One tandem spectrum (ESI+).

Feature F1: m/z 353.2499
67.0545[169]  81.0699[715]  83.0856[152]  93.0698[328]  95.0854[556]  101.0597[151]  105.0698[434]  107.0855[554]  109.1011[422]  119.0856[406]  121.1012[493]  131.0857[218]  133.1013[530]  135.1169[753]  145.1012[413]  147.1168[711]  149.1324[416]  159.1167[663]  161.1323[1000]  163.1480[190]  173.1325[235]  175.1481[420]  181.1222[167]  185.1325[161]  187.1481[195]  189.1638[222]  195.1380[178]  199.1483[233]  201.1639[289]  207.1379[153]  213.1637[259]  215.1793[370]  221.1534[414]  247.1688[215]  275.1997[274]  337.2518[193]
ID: Tentative formulas, best first: C21H37O2S+ 0.66. Under C21H37O2S+: peaks explained: 275.1997 C18H27O2+, 247.1688 C16H23O2+, 221.1534 C14H21O2+, 215.1793 C16H23+, 207.1379 C13H19O2+, 201.1639 C15H21+, 195.1380 C12H19O2+, 189.1638 C14H21+, 187.1481 C14H19+, 185.1325 C14H17+, 181.1222 C11H17O2+, 175.1481 C13H19+, 173.1325 C13H17+, 163.1480 C12H19+, 161.1323 C12H17+, 159.1167 C12H15+, 149.1324 C11H17+, 147.1168 C11H15+, 145.1012 C11H13+, 135.1169 C10H15+, 133.1013 C10H13+, 131.0857 C10H11+, 121.1012 C9H13+, 119.0856 C9H11+, 109.1011 C8H13+, 107.0855 C8H11+, 105.0698 C8H9+, 101.0597 C5H9O2+, 95.0854 C7H11+, 93.0698 C7H9+, 83.0856 C6H11+, 81.0699 C6H9+, 67.0545 C5H7+. RT = 278 s

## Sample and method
Source: Mus musculus
Acquired on: Q Exactive
Preparation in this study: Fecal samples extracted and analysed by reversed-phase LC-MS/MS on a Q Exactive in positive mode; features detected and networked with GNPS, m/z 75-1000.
Treatment: air (control)
Time: age 12 weeks
Genotype: Ldlr knockout
Material: feces
Medium: high-fat diet
Method: RPLC positive mode Q Exactive
Health: healthy
Data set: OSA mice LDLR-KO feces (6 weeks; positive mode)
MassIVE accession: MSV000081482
